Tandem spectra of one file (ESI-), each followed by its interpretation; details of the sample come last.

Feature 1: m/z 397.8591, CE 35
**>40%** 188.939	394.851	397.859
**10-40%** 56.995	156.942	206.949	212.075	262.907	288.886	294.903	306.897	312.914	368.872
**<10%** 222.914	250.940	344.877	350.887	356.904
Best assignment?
Reads as inorganic or metal-containing ion. (p = 0.80). Elutes at 1470 s.

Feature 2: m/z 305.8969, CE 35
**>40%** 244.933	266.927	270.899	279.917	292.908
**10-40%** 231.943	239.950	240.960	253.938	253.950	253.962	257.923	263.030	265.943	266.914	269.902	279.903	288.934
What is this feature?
Reads as inorganic or metal-containing ion. (p = 0.80). Elutes at 1195 s.

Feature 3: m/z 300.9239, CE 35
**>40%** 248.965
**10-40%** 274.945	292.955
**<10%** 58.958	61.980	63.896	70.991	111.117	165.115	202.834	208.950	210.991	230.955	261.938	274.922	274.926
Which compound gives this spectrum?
Reads as inorganic or metal-containing ion. (p = 0.80). Elutes at 1271 s.

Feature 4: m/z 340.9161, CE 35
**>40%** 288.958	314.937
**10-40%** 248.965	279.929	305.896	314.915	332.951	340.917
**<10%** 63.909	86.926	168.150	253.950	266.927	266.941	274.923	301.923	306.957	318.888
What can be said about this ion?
Reads as inorganic or metal-containing ion. (p = 0.80). Elutes at 1276 s.

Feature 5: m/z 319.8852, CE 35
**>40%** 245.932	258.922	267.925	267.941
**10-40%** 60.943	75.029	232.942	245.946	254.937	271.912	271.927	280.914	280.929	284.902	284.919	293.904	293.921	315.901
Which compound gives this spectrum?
Reads as inorganic or metal-containing ion. (p = 0.80). Elutes at 1083 s.

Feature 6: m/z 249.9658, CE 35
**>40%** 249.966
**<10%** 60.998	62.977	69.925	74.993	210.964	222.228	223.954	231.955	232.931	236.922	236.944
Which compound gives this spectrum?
Reads as inorganic or metal-containing ion. (p = 0.65). Elutes at 1144 s.

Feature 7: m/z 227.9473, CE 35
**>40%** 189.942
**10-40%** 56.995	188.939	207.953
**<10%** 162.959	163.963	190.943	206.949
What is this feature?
Reads as inorganic or metal-containing ion. (p = 0.80). Elutes at 1495 s.

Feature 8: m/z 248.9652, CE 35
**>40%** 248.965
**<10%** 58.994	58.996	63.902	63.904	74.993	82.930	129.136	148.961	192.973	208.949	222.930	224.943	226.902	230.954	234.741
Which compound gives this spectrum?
Reads as inorganic or metal-containing ion. (p = 0.65). Elutes at 1400 s.

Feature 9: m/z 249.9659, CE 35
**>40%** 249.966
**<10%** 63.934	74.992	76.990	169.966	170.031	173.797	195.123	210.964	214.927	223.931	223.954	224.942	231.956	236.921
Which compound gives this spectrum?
Reads as inorganic or metal-containing ion. (p = 0.65). Elutes at 1274 s.

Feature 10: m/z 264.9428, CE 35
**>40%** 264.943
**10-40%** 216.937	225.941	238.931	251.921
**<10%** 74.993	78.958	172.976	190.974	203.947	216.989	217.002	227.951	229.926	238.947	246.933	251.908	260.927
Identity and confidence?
Reads as inorganic or metal-containing ion. (p = 0.80). Elutes at 1320 s.

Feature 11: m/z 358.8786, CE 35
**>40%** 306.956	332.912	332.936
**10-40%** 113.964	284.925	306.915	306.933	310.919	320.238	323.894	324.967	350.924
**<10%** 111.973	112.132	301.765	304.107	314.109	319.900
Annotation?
Reads as inorganic or metal-containing ion. (p = 0.65). Elutes at 1277 s.

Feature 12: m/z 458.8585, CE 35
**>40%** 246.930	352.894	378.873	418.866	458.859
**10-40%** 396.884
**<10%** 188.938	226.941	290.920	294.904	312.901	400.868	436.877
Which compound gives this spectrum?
Reads as inorganic or metal-containing ion. (p = 0.80). Elutes at 1442 s.

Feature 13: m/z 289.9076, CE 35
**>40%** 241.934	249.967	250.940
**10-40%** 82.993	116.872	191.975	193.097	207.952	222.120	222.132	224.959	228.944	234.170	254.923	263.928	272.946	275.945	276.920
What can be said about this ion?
Reads as inorganic or metal-containing ion. (p = 0.65). Elutes at 1221 s.

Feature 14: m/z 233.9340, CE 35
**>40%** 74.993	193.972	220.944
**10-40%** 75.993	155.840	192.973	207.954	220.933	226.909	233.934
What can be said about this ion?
Reads as inorganic or metal-containing ion. (p = 0.80). Elutes at 1194 s.

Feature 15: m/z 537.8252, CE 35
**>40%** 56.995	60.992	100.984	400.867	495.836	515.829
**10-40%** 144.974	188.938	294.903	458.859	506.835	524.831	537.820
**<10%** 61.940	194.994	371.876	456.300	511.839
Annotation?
Reads as inorganic or metal-containing ion. (p = 0.65). Elutes at 1499 s.

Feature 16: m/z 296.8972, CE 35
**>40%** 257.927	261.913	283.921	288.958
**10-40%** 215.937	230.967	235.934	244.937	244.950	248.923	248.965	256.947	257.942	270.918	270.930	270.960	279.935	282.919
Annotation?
Reads as inorganic or metal-containing ion. (p = 0.80). Elutes at 1272 s.

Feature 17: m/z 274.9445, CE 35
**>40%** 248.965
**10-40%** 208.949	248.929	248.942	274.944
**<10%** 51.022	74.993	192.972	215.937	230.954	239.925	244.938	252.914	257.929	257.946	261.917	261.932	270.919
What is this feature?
Reads as inorganic or metal-containing ion. (p = 0.80). Elutes at 1098 s.

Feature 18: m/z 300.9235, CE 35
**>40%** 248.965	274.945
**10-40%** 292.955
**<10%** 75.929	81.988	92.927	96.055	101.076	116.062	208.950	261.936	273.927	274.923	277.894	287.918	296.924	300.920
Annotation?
Reads as inorganic or metal-containing ion. (p = 0.80). Elutes at 1186 s.

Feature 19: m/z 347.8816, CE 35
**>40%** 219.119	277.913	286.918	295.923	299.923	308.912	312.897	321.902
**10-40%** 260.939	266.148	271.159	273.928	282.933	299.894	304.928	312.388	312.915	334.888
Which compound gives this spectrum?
Reads as inorganic or metal-containing ion. (p = 0.65). Elutes at 1108 s.

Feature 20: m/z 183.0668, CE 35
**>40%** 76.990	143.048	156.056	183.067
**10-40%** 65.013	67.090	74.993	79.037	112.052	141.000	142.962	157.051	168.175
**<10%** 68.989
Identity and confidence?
Best ion formula, uncertain: C9H11O4-. Some main peaks are unassigned, so the spectrum may be mixed. Elutes at 1078 s.

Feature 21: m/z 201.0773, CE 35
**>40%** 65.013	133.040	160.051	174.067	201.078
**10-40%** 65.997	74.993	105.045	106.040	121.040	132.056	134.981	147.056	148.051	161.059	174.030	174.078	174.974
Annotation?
Losses from the precursor: HCN to 174.067. Formula: undetermined. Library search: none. Elutes at 1409 s.

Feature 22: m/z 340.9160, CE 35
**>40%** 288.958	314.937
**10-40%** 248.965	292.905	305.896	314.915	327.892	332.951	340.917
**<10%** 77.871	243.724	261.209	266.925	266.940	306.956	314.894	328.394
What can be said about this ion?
Reads as inorganic or metal-containing ion. (p = 0.80). Elutes at 1076 s.

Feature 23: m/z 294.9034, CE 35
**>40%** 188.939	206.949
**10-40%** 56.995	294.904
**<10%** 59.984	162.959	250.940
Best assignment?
Reads as inorganic or metal-containing ion. (p = 0.80). Elutes at 1439 s.

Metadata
Acquired on: Q Exactive
Study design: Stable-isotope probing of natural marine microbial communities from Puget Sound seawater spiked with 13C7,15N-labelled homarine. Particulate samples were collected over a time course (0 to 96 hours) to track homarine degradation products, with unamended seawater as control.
Method: HILIC negative mode DDA
Run type: pooled QC
Sample: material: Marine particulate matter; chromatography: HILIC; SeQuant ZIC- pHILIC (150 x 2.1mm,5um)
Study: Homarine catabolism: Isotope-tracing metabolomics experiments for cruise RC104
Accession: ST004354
